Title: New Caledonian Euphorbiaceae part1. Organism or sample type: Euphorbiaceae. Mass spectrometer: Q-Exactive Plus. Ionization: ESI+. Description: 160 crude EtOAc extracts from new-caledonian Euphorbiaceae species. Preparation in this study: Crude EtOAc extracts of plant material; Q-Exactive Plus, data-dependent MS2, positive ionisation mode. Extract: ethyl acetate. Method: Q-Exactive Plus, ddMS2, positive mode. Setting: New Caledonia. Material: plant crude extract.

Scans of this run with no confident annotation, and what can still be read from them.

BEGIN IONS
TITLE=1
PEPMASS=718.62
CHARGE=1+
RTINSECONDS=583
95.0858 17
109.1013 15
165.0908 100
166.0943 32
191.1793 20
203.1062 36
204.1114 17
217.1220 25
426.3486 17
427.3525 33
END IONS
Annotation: Small ions: 109.1013 C8H13+, 95.0858 C7H11+.

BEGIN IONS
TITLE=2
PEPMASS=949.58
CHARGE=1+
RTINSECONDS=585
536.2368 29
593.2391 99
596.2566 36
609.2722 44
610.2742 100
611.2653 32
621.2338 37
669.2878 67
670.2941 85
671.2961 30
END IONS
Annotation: Unassigned.

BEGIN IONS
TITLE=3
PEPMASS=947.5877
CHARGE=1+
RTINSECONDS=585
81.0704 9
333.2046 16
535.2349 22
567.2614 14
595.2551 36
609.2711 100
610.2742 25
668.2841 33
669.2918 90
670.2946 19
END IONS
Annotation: Small ions: 81.0704 C6H9+.

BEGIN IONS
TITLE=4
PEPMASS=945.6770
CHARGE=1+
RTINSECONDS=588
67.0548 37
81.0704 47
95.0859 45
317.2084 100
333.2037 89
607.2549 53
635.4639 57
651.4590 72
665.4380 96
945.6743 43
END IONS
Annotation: Small ions: 95.0859 C7H11+, 81.0704 C6H9+, 67.0548 C5H7+.

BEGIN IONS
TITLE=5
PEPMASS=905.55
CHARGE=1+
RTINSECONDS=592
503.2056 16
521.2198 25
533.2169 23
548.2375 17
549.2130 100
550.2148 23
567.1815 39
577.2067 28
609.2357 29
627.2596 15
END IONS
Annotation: Unknown.

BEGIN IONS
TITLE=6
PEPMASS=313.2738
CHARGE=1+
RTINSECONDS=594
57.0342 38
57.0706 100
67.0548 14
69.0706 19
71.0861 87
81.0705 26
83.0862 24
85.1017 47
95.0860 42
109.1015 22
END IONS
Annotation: Small ions: 109.1015 C8H13+, 95.0860 C7H11+, 85.1017 C6H13+, 83.0862 C6H11+, 81.0705 C6H9+, 71.0861 C5H11+, 67.0548 C5H7+.

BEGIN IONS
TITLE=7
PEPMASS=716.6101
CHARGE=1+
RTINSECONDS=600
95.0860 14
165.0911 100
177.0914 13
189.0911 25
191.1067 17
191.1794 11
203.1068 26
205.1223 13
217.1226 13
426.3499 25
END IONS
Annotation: Small ions: 95.0860 C7H11+.

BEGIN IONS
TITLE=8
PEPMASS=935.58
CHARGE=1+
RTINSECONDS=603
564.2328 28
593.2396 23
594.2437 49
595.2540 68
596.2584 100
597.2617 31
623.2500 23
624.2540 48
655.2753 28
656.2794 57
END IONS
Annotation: Not annotated.

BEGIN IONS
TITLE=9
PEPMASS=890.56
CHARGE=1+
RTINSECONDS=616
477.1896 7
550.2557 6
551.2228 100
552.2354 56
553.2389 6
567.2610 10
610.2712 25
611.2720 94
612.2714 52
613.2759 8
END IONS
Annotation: No confident match or formula.

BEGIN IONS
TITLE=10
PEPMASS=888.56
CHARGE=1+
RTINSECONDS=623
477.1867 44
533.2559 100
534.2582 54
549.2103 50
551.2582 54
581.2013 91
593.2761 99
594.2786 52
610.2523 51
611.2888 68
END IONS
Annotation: Unknown.

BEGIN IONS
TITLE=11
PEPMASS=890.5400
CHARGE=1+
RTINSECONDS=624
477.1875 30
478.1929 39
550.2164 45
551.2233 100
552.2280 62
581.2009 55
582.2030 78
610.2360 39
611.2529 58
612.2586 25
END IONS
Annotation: Unassigned.

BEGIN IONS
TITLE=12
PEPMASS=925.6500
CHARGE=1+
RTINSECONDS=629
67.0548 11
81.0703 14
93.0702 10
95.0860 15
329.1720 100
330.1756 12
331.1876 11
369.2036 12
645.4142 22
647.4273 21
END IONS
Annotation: Small ions: 95.0860 C7H11+, 93.0702 C7H9+, 81.0703 C6H9+, 67.0548 C5H7+.

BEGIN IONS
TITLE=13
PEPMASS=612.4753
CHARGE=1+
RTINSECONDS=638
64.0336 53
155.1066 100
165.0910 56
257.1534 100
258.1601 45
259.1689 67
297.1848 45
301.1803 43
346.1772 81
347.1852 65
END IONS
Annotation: Small ions: 155.1066 C9H15O2+.
